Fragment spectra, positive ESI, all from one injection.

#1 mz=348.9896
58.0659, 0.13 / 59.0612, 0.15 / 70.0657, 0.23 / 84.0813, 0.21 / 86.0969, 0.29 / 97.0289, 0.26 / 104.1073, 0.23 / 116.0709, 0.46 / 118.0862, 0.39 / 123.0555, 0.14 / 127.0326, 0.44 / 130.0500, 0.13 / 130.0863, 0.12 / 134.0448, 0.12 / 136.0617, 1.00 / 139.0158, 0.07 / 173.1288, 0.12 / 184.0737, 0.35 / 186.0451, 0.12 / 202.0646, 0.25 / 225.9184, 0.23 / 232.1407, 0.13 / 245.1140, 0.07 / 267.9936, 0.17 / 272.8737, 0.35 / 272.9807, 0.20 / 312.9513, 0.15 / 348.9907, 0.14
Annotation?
Small ions: 136.0617 C5H6N5+, 130.0863 C6H12NO2+, 130.0500 C5H8NO3+, 123.0555 C6H7N2O+, 118.0862 C5H12NO2+, 116.0709 C5H10NO2+, 104.1073 C5H14NO+, 97.0289 C5H5O2+, 86.0969 C5H12N+, 84.0813 C5H10N+, 70.0657 C4H8N+. No formula scored well. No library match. Observed at 1.4 min.

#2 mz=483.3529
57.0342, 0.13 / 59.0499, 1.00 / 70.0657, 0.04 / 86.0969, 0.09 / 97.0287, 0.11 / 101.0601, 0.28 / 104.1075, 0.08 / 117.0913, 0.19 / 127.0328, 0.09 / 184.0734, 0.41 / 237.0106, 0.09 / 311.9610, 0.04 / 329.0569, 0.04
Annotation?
Small ions: 117.0913 C6H13O2+, 104.1075 C5H14NO+, 101.0601 C5H9O2+, 97.0287 C5H5O2+, 86.0969 C5H12N+. No formula scored well. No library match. Observed at 1.8 min.

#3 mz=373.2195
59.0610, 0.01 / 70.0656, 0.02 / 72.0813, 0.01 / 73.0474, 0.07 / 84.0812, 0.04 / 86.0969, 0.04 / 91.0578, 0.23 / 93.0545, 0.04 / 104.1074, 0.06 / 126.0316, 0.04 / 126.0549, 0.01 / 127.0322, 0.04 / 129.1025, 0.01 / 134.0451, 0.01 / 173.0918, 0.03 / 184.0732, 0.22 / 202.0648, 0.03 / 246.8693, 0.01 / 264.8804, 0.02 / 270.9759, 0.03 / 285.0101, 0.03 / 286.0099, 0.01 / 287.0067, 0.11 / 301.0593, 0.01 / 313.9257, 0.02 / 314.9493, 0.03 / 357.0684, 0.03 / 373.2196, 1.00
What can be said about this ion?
Small ions: 104.1074 C5H14NO+, 93.0545 C3H9O3+, 86.0969 C5H12N+, 84.0812 C5H10N+, 70.0656 C4H8N+. No formula scored well. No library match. Observed at 1.8 min.

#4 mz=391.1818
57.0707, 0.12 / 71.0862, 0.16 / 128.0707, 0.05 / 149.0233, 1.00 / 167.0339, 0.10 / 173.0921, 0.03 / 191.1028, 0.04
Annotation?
Small ions: 149.0233 C8H5O3+, 71.0862 C5H11+. No formula scored well. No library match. Observed at 1.6 min.

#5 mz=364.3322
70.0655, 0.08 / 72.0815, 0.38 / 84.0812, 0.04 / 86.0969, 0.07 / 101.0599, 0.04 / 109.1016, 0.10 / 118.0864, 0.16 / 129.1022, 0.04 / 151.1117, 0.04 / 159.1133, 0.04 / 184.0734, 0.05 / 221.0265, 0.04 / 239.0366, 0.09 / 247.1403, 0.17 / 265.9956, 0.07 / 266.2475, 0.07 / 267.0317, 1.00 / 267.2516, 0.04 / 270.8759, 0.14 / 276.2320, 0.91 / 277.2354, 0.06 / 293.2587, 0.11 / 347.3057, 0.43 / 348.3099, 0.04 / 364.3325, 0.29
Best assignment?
Likely formula C22H41N3O ([M+H]+, ion C22H42N3O+). Observed at 2.0 min.

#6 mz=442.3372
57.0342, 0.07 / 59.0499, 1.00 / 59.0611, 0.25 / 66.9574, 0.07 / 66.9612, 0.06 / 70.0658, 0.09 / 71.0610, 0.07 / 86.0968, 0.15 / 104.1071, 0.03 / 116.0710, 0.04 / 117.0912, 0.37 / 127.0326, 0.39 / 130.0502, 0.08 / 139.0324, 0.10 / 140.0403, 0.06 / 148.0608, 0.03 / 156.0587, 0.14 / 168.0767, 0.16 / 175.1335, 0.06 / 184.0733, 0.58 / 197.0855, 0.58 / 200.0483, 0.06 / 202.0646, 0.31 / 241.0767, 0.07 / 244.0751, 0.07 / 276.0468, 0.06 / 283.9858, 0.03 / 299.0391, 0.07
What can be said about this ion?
Small ions: 168.0767 C7H10N3O2+, 130.0502 C5H8NO3+, 117.0912 C6H13O2+, 86.0968 C5H12N+, 71.0610 C3H7N2+, 70.0658 C4H8N+, 57.0342 C3H5O+. No formula scored well. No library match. Observed at 1.5 min.

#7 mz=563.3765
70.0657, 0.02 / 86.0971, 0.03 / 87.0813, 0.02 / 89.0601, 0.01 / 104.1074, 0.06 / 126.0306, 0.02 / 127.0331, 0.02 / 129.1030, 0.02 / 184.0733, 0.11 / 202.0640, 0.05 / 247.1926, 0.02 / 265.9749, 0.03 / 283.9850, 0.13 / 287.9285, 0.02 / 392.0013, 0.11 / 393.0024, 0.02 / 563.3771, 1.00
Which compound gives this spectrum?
Small ions: 129.1030 C6H13N2O+, 104.1074 C5H14NO+, 89.0601 C4H9O2+, 86.0971 C5H12N+, 70.0657 C4H8N+. No formula scored well. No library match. Observed at 2.0 min.

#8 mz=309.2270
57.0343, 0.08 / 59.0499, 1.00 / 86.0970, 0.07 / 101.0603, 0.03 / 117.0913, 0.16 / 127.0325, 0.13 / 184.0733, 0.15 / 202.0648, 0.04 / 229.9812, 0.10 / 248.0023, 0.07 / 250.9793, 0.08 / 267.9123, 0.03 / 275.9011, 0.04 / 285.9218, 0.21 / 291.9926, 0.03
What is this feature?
Likely formula C15H32O6 ([M+H]+, ion C15H33O6+). This scan alone may not settle the call. Observed at 1.7 min.
Chance of each structure for C15H32O6 [M+H]+: 0.39 PPG (5), CC(O)COC(C)COC(C)COC(C)COC(C)CO; 0.05 CC(O)COC(C)COCC(C)OCC(C)OCC(C)O; 0.56 something else
Peaks: 57.0343 = C3H5O+; 59.0499 = C3H7O+; 117.0913 = C6H13O2+ loss of C9H20O4

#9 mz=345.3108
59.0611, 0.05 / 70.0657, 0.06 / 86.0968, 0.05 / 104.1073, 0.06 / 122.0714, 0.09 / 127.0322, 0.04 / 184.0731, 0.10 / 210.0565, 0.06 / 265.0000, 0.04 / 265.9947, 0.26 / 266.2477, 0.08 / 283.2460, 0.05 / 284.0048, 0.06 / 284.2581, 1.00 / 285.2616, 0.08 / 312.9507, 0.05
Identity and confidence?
Best ion formula, uncertain: C19H41N2O3+. This scan alone may not settle the call. Observed at 1.7 min.

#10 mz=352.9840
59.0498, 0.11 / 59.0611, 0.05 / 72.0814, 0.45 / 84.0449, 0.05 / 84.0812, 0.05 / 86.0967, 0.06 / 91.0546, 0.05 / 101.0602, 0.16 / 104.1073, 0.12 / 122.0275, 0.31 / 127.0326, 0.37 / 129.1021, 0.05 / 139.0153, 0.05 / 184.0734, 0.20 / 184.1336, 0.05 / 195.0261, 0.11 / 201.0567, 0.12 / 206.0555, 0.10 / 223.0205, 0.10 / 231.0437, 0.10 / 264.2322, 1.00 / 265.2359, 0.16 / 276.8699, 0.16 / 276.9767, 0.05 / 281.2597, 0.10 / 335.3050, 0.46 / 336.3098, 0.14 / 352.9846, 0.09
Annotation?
Small ions: 104.1073 C5H14NO+, 101.0602 C5H9O2+, 91.0546 C7H7+, 86.0967 C5H12N+, 84.0812 C5H10N+, 72.0814 C4H10N+, 59.0611 C2H7N2+, 59.0498 C3H7O+. No formula scored well. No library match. Observed at 2.2 min.

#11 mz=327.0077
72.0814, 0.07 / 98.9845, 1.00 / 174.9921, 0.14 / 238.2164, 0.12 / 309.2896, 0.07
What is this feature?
Best ion formula, uncertain: C9H19Cl3O4P+. Likely class: Organic phosphoric acids and derivatives. Observed at 1.5 min.
Chance of each structure for C9H18Cl3O4P [M+H]+: 0.30 Tris(1-chloro-2-propyl)phosphate, CC(CCl)OP(=O)(OC(C)CCl)OC(C)CCl; 0.04 Tris(2-chloropropyl) phosphate, CC(Cl)COP(=O)(OCC(C)Cl)OCC(C)Cl; 0.66 something else

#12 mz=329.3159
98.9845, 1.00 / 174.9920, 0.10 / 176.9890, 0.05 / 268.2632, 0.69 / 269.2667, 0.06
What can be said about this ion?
Likely formula C19H40N2O2 ([M+H]+, ion C19H41N2O2+). Some main peaks are unassigned, so the spectrum may be mixed. Observed at 1.6 min.

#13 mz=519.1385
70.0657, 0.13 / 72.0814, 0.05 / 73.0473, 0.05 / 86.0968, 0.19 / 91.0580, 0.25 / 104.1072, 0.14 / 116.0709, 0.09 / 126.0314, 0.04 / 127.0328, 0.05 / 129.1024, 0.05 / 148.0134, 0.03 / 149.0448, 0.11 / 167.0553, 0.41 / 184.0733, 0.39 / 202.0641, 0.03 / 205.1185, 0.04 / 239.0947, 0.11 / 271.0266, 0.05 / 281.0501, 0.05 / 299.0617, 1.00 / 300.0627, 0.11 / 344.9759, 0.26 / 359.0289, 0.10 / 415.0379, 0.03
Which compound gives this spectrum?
Reads as siloxane background ion. Observed at 1.5 min.

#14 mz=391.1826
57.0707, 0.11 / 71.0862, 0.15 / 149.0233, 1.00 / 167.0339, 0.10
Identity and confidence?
Small ions: 149.0233 C8H5O3+, 71.0862 C5H11+. No formula scored well. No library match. Observed at 2.2 min.

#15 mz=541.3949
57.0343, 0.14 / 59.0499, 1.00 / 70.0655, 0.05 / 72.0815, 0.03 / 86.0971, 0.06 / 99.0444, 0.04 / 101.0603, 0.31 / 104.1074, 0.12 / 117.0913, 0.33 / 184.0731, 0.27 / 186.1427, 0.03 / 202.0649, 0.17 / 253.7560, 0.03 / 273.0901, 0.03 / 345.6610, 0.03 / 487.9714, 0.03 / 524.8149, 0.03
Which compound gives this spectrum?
[M+H]+ of C27H56O10; probably PPG (9), CC(O)COC(C)COC(C)COC(C)COC(C)COC(C)COC(C)COC(C)COC(C)CO or a near isomer. Likely class: Organooxygen compounds. Observed at 1.9 min.
Chance of each structure for C27H56O10 [M+H]+: 0.37 PPG (9), CC(O)COC(C)COC(C)COC(C)COC(C)COC(C)COC(C)COC(C)COC(C)CO; 0.63 something else
Peaks: 57.0343 = C3H5O+; 59.0499 = C3H7O+; 101.0603 = C5H9O2+; 117.0913 = C6H13O2+; 184.0731 = C9H12O4+•

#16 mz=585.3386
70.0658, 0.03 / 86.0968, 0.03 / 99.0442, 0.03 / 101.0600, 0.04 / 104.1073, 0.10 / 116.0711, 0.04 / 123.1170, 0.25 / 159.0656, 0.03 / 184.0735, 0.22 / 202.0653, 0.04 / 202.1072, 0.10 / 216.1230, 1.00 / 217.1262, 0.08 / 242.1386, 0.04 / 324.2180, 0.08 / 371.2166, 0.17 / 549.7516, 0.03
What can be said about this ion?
Small ions: 123.1170 C9H15+, 104.1073 C5H14NO+. Candidate ion formulas, none certain: C29H49N2O10+, score 0.14. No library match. Observed at 1.6 min.

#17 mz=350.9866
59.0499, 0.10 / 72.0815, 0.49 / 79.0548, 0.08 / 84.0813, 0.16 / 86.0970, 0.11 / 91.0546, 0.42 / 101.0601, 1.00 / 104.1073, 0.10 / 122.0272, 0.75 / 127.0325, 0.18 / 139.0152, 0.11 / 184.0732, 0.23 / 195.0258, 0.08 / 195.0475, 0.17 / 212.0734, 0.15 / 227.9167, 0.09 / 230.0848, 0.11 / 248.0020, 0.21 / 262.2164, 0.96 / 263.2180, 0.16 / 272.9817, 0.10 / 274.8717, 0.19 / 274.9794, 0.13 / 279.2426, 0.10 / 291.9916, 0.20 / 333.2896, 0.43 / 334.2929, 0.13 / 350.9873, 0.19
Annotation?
Small ions: 104.1073 C5H14NO+, 101.0601 C5H9O2+, 91.0546 C7H7+, 86.0970 C5H12N+, 84.0813 C5H10N+, 79.0548 C6H7+, 72.0815 C4H10N+. No formula scored well. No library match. Observed at 1.5 min.

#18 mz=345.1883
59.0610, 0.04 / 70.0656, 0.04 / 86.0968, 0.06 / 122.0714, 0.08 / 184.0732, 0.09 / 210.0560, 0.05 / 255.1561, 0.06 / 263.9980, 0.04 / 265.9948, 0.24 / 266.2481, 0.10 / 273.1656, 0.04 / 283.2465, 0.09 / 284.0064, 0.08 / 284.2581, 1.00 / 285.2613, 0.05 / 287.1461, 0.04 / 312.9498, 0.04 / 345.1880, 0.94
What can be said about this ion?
Small ions: 122.0714 C6H8N3+, 86.0968 C5H12N+. No formula scored well. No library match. Observed at 2.1 min.

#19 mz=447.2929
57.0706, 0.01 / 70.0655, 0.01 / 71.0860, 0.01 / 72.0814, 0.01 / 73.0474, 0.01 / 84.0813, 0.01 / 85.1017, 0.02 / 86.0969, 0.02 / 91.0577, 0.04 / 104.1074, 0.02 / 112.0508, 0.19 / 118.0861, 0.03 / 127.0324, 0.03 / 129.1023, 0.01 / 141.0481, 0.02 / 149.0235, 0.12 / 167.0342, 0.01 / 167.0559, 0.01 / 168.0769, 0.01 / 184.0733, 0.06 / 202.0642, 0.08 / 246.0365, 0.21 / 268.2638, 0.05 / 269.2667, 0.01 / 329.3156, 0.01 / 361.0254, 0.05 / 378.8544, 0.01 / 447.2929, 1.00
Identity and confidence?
Best ion formula, uncertain: C21H44NaO8+. Another ion of the same compound would help confirm this. Observed at 1.9 min.

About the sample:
Sample origin: Bathymodiolus childressi
Mass spectrometer: Q Exactive
Preparation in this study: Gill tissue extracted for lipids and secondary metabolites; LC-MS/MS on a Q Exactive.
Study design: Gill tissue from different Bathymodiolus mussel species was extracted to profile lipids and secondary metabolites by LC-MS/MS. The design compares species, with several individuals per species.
Material: gill tissue
Dataset: Bathymodiolus comp
